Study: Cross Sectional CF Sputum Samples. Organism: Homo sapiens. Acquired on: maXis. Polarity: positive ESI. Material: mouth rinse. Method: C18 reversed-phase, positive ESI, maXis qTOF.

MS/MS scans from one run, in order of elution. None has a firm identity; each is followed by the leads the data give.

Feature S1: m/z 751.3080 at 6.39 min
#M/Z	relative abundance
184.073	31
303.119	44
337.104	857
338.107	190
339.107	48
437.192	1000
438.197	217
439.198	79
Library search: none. Ranked ion formulas (unconfirmed): C40H51N2O8S2+, score 0.23.

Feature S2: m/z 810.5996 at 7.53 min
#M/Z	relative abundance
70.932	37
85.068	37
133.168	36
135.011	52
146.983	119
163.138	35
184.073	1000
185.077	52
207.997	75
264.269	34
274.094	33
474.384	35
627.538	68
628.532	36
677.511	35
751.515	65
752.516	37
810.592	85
Probably PC 38:4, C46H84NO8P, as [M+H]+. Estimated probability 0.74.
Fragment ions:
  146.983 C4H4O4P+
  810.592 C46H85NO8P+ precursor

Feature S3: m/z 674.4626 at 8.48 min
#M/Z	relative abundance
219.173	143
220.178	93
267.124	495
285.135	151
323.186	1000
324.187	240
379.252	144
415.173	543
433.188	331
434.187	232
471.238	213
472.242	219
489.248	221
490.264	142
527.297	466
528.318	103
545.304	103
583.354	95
[M+NH4]+ of C39H60O8; best candidate, uncertain: CC(C)(C)c1cc(CCC(=O)OCC(CO)(CO)COC(=O)CCc2cc(C(C)(C)C)c(O)c(C(C)(C)C)c2)cc(C(C)(C)C)c1O. A better scan would help confirm this. Estimated probability 0.64.
Fragment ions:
  219.173 C15H23O+
  267.124 C14H19O5+
  323.186 C18H27O5+
  379.252 C25H33NO2+•
  433.188 C23H29O8+
  489.248 C27H37O8+ (loss of C12H27N)
Ranked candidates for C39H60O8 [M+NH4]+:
  CC(C)(C)c1cc(CCC(=O)OCC(CO)(CO)COC(=O)CCc2cc(C(C)(C)C)c(O)c(C(C)(C)C)c2)cc(C(C)(C)C)c1O: 0.64
  none of these: 0.36

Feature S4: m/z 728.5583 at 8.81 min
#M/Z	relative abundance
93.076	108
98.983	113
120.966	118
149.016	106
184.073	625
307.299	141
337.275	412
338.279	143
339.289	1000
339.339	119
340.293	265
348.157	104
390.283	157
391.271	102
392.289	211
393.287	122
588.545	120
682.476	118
Ion formula probably C41H79NO7P+. Class: Glycerophospholipids. Estimated probability 0.81.
Fragment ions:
  98.983 H4O4P+
  307.299 C21H39O+
  337.275 C21H37O3+
  339.289 C21H39O3+
  348.157 C15H27NO6P+
  392.289 C24H40O4+•
  588.545 C35H75NO3P+ (loss of C6H4O4)

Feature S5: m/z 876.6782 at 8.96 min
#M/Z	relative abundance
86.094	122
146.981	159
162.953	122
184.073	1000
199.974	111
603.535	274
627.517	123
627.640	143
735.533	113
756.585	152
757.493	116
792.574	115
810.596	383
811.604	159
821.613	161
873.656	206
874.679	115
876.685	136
Ion formula probably C52H95NO7P+. A better scan would help confirm this.

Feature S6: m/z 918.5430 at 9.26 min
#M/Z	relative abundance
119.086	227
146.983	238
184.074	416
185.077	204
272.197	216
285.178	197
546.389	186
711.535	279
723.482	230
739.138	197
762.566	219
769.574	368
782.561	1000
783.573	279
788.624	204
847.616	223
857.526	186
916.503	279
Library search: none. Formula: undetermined.

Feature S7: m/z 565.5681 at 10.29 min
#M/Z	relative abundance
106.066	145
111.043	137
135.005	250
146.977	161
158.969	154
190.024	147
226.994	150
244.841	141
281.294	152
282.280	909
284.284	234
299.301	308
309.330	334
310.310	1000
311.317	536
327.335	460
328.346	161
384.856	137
Ion formula probably C36H73N2O2+. A better scan would help confirm this.

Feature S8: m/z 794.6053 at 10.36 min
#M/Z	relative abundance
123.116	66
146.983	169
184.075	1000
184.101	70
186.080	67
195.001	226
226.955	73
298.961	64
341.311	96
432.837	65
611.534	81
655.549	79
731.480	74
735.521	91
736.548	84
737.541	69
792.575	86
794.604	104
Probably PC O-38:5, C46H84NO7P, as [M+H]+. Estimated probability 0.74.
Fragment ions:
  123.116 C9H15+
  794.604 C46H85NO7P+ precursor

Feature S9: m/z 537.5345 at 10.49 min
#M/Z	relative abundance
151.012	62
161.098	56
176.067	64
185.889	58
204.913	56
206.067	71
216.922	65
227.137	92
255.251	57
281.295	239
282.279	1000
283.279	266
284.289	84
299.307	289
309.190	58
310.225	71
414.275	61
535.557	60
C34H69N2O2+; most likely C34H68N2O2 as [M+H]+. No structure assigned. Estimated probability 0.79.
Fragment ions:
  281.295 C18H37N2+
  282.279 C18H36NO+
  299.307 C18H39N2O+
Ranked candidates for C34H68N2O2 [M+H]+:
  N-[2-(hexadecanoylamino)ethyl]hexadecanamide, CCCCCCCCCCCCCCCC(=O)NCCNC(=O)CCCCCCCCCCCCCCC: 0.38
  2-hexyl-N-[2-(2-hexyldecanoylamino)ethyl]decanamide, CCCCCCCCC(CCCCCC)C(=O)NCCNC(=O)C(CCCCCC)CCCCCCCC: 0.04
  none of these: 0.58

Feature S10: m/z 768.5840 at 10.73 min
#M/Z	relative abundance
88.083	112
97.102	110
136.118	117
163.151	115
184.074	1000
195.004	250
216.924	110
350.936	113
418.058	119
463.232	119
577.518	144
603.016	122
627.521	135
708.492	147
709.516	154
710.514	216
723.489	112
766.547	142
Ion formula probably C44H83NO7P+. A better scan would help confirm this.

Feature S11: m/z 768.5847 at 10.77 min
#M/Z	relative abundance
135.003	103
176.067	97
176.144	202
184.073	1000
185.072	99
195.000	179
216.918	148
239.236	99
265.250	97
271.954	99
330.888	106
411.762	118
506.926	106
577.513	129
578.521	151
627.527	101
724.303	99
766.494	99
Ion formula probably C44H83NO7P+. A better scan would help confirm this. Estimated probability 0.69.
Fragment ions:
  176.144 C12H18N+
  239.236 C16H31O+

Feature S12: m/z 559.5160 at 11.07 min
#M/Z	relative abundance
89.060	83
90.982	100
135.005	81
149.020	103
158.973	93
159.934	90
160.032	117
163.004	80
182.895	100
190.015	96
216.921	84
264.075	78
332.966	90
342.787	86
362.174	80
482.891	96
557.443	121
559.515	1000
Ion formula probably C34H68N2NaO2+. This ion alone may not settle the call.
